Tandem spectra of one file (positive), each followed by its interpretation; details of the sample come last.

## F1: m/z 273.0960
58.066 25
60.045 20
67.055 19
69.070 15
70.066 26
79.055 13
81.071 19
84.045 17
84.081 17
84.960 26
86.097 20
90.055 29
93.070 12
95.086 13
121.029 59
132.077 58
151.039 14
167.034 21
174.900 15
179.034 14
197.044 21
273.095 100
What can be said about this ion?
Mass differences fit C2H8NO4P to 132.077. Low-mass fragments fit 95.086 C7H11+, 93.070 C7H9+, 90.055 C3H8NO2+, 86.097 C5H12N+, 84.081 C5H10N+, 84.045 C4H6NO+, 81.071 C6H9+, 79.055 C6H7+, 70.066 C4H8N+, 69.070 C5H9+, 67.055 C5H7+, 60.045 C2H6NO+, 58.066 C3H8N+. No formula scored well. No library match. Retention time: 130 s.

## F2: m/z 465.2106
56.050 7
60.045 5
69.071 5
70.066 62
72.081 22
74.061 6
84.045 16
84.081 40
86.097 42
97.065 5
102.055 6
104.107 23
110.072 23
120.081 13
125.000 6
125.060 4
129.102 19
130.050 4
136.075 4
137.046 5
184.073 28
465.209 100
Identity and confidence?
Low-mass fragments fit 130.050 C5H8NO3+, 120.081 C8H10N+, 110.072 C5H8N3+, 104.107 C5H14NO+, 102.055 C4H8NO2+, 97.065 C6H9O+, 86.097 C5H12N+, 84.081 C5H10N+, 84.045 C4H6NO+, 74.061 C3H8NO+, 72.081 C4H10N+, 70.066 C4H8N+, 69.071 C5H9+, 60.045 C2H6NO+, 56.050 C3H6N+. No formula scored well. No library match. Retention time: 130 s.

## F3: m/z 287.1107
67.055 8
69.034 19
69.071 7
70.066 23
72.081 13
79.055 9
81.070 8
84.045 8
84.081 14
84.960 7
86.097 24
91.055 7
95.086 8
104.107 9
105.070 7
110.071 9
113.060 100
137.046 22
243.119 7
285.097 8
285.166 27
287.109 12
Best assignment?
Low-mass fragments fit 113.060 C6H9O2+, 110.071 C5H8N3+, 105.070 C8H9+, 104.107 C5H14NO+, 95.086 C7H11+, 91.055 C7H7+, 86.097 C5H12N+, 84.081 C5H10N+, 84.045 C4H6NO+, 81.070 C6H9+, 79.055 C6H7+, 72.081 C4H10N+, 70.066 C4H8N+, 69.071 C5H9+, 69.034 C4H5O+, 67.055 C5H7+. No formula scored well. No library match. Retention time: 130 s.

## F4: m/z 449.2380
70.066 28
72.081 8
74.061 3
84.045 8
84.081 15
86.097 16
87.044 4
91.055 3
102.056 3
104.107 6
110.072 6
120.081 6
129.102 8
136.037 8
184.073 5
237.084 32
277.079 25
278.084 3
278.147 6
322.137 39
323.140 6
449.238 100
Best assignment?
Low-mass fragments fit 129.102 C6H13N2O+, 120.081 C8H10N+, 110.072 C5H8N3+, 104.107 C5H14NO+, 102.056 C4H8NO2+, 91.055 C7H7+, 87.044 C4H7O2+, 86.097 C5H12N+, 84.081 C5H10N+, 84.045 C4H6NO+, 74.061 C3H8NO+, 72.081 C4H10N+, 70.066 C4H8N+. No formula scored well. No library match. Retention time: 131 s.

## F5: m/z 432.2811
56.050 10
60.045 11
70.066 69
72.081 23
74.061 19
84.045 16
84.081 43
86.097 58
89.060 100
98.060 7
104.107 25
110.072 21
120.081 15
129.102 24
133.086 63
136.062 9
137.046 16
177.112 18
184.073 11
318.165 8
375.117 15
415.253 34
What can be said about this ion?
Composition C18H42NO10+; not identified further. Class: Organooxygen compounds. This scan alone may not settle the call. Confidence 0.90. Retention time: 132 s.
Peak formulas, by exact mass: 415.253 C18H39O10+ loss of NH3; 184.073 C9H12O4+•; 177.112 C8H17O4+; 137.046 C4H9O5+; 133.086 C6H13O3+; 89.060 C4H9O2+

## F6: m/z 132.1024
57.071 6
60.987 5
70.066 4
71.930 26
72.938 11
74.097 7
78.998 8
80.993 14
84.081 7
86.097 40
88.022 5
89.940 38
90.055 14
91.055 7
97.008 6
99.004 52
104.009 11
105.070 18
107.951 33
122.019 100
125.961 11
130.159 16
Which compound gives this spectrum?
Ion C6H14NO2+, likely [M+H]+ of C6H13NO2; structure open. Much of the strong signal is not assigned to this ion. Retention time: 132 s.

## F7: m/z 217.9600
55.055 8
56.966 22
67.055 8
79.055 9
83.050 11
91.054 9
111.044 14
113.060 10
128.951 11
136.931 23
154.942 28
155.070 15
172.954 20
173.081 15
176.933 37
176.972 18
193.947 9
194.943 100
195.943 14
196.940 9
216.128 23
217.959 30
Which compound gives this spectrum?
Likely inorganic or metal-containing ion. Confidence 0.80. Retention time: 132 s.

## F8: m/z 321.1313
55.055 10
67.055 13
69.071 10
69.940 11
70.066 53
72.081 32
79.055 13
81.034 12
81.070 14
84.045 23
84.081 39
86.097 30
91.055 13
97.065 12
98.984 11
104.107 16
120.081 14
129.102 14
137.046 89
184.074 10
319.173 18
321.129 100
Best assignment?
Low-mass fragments fit 120.081 C8H10N+, 104.107 C5H14NO+, 97.065 C6H9O+, 91.055 C7H7+, 86.097 C5H12N+, 84.081 C5H10N+, 84.045 C4H6NO+, 81.070 C6H9+, 81.034 C5H5O+, 79.055 C6H7+, 72.081 C4H10N+, 70.066 C4H8N+, 69.071 C5H9+, 67.055 C5H7+, 55.055 C4H7+. No formula scored well. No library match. Retention time: 132 s.

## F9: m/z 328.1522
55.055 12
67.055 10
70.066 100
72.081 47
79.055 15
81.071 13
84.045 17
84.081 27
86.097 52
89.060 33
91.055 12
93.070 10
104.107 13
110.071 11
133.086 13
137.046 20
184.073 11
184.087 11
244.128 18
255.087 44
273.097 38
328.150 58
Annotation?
Low-mass fragments fit 110.071 C5H8N3+, 104.107 C5H14NO+, 93.070 C7H9+, 91.055 C7H7+, 89.060 C4H9O2+, 86.097 C5H12N+, 84.081 C5H10N+, 84.045 C4H6NO+, 81.071 C6H9+, 79.055 C6H7+, 72.081 C4H10N+, 70.066 C4H8N+, 67.055 C5H7+, 55.055 C4H7+. No formula scored well. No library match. Retention time: 132 s.

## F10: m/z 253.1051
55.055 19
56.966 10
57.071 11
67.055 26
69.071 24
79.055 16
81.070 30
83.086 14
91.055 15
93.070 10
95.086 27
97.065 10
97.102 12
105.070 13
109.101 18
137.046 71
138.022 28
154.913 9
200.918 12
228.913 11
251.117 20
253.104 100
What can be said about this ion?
Low-mass fragments fit 109.101 C8H13+, 97.102 C7H13+, 97.065 C6H9O+, 95.086 C7H11+, 93.070 C7H9+, 91.055 C7H7+, 83.086 C6H11+, 81.070 C6H9+, 79.055 C6H7+, 69.071 C5H9+, 67.055 C5H7+, 57.071 C4H9+, 55.055 C4H7+. No formula scored well. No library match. Retention time: 133 s.

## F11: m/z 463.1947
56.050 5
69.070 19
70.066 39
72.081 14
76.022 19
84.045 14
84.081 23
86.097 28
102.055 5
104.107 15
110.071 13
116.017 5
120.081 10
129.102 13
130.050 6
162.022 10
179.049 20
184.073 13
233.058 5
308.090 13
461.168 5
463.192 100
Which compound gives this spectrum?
Low-mass fragments fit 130.050 C5H8NO3+, 120.081 C8H10N+, 110.071 C5H8N3+, 104.107 C5H14NO+, 102.055 C4H8NO2+, 86.097 C5H12N+, 84.081 C5H10N+, 84.045 C4H6NO+, 72.081 C4H10N+, 70.066 C4H8N+, 69.070 C5H9+, 56.050 C3H6N+. Candidate ion formulas, none certain: C18H32N4O8P+ (88% of fragment height); C23H28N4NaO5+ (88% of fragment height). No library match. Retention time: 133 s.

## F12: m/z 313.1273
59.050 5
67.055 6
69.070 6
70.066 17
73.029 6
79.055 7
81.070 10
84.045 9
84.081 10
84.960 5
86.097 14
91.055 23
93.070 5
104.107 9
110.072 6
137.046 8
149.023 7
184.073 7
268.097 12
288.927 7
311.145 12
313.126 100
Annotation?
Low-mass fragments fit 110.072 C5H8N3+, 104.107 C5H14NO+, 93.070 C7H9+, 91.055 C7H7+, 86.097 C5H12N+, 84.081 C5H10N+, 84.045 C4H6NO+, 81.070 C6H9+, 79.055 C6H7+, 73.029 C3H5O2+, 70.066 C4H8N+, 69.070 C5H9+, 67.055 C5H7+, 59.050 C3H7O+. No formula scored well. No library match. Retention time: 133 s.

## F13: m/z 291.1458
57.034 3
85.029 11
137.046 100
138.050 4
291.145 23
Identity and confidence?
Low-mass fragments fit 85.029 C4H5O2+. Candidate ion formulas, none certain: C14H19N4O3+ (89% of fragment height). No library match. Retention time: 133 s.

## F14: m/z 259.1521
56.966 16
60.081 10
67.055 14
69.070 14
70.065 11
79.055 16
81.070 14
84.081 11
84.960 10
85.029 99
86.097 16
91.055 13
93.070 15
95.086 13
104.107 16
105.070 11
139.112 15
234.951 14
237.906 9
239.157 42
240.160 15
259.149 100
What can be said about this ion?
Low-mass fragments fit 105.070 C8H9+, 104.107 C5H14NO+, 95.086 C7H11+, 93.070 C7H9+, 91.055 C7H7+, 86.097 C5H12N+, 84.081 C5H10N+, 81.070 C6H9+, 79.055 C6H7+, 70.065 C4H8N+, 69.070 C5H9+, 67.055 C5H7+, 60.081 C3H10N+. No formula scored well. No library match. Retention time: 134 s.

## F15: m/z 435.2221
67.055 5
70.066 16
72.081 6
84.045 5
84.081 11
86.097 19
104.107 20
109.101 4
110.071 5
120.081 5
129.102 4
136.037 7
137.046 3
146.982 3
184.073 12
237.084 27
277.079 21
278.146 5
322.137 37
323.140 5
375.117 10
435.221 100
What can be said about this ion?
Low-mass fragments fit 120.081 C8H10N+, 110.071 C5H8N3+, 109.101 C8H13+, 104.107 C5H14NO+, 86.097 C5H12N+, 84.081 C5H10N+, 84.045 C4H6NO+, 72.081 C4H10N+, 70.066 C4H8N+, 67.055 C5H7+. No formula scored well. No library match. Retention time: 135 s.

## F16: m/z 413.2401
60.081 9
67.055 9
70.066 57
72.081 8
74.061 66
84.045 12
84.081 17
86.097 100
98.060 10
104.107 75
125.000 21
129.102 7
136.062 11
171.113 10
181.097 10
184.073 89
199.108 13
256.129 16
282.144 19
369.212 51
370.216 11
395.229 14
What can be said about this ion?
Low-mass fragments fit 104.107 C5H14NO+, 98.060 C5H8NO+, 86.097 C5H12N+, 84.081 C5H10N+, 84.045 C4H6NO+, 74.061 C3H8NO+, 72.081 C4H10N+, 70.066 C4H8N+, 67.055 C5H7+, 60.081 C3H10N+. No formula scored well. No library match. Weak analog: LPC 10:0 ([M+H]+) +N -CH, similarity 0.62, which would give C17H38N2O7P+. Retention time: 135 s.

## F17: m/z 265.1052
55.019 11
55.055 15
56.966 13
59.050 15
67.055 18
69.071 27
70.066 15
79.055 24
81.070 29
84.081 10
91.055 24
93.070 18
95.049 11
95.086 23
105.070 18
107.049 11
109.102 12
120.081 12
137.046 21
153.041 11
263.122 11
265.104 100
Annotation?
Low-mass fragments fit 120.081 C8H10N+, 109.102 C8H13+, 107.049 C7H7O+, 105.070 C8H9+, 95.086 C7H11+, 95.049 C6H7O+, 93.070 C7H9+, 91.055 C7H7+, 84.081 C5H10N+, 81.070 C6H9+, 79.055 C6H7+, 70.066 C4H8N+, 69.071 C5H9+, 67.055 C5H7+, 59.050 C3H7O+, 55.055 C4H7+, 55.019 C3H3O+. No formula scored well. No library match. Retention time: 135 s.

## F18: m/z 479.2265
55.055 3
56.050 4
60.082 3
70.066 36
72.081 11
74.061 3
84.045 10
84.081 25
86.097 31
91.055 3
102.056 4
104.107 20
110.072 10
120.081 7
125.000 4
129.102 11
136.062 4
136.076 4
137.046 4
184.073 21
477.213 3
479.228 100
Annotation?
Low-mass fragments fit 136.076 C8H10NO+, 136.062 C5H6N5+, 120.081 C8H10N+, 110.072 C5H8N3+, 104.107 C5H14NO+, 102.056 C4H8NO2+, 91.055 C7H7+, 86.097 C5H12N+, 84.081 C5H10N+, 84.045 C4H6NO+, 74.061 C3H8NO+, 72.081 C4H10N+, 70.066 C4H8N+, 60.082 C3H10N+, 56.050 C3H6N+, 55.055 C4H7+. No formula scored well. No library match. Retention time: 135 s.

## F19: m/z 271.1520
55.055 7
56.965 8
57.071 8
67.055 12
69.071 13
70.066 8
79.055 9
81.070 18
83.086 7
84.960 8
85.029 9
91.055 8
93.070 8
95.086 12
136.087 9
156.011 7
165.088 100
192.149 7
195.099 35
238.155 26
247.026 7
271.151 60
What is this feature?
Low-mass fragments fit 136.087 C7H10N3+, 95.086 C7H11+, 93.070 C7H9+, 91.055 C7H7+, 83.086 C6H11+, 81.070 C6H9+, 79.055 C6H7+, 70.066 C4H8N+, 69.071 C5H9+, 67.055 C5H7+, 57.071 C4H9+, 55.055 C4H7+. No formula scored well. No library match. Retention time: 136 s.

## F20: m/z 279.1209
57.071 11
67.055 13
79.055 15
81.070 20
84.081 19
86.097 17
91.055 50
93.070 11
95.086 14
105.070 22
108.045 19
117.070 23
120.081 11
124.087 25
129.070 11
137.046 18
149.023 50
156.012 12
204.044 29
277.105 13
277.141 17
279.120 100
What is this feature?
Low-mass fragments fit 129.070 C10H9+, 124.087 C6H10N3+, 120.081 C8H10N+, 117.070 C9H9+, 108.045 C6H6NO+, 105.070 C8H9+, 95.086 C7H11+, 93.070 C7H9+, 91.055 C7H7+, 86.097 C5H12N+, 84.081 C5H10N+, 81.070 C6H9+, 79.055 C6H7+, 67.055 C5H7+, 57.071 C4H9+. No formula scored well. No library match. Retention time: 137 s.

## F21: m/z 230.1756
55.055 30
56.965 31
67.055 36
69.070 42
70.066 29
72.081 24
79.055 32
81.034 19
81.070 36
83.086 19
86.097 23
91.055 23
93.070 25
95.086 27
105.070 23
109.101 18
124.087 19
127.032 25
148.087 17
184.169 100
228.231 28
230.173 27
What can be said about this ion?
Tentative composition C12H24NO3+. This scan alone may not settle the call. Confidence 0.71. Retention time: 137 s.
Peak formulas, by exact mass: 230.173 C12H24NO3+ precursor; 184.169 C11H22NO+ loss of CH2O2; 109.101 C8H13+; 105.070 C8H9+; 95.086 C7H11+; 93.070 C7H9+; 91.055 C7H7+; 86.097 C5H12N+; 83.086 C6H11+; 81.070 C6H9+; 81.034 C5H5O+; 79.055 C6H7+; 72.081 C4H10N+; 70.066 C4H8N+; 69.070 C5H9+; 67.055 C5H7+; 55.055 C4H7+

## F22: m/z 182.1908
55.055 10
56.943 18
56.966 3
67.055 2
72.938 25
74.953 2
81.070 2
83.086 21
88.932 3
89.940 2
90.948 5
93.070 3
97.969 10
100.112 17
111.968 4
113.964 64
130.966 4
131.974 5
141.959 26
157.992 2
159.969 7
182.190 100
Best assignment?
Composition C12H24N+; not identified further. Retention time: 137 s.

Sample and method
MS platform: Q Exactive
Run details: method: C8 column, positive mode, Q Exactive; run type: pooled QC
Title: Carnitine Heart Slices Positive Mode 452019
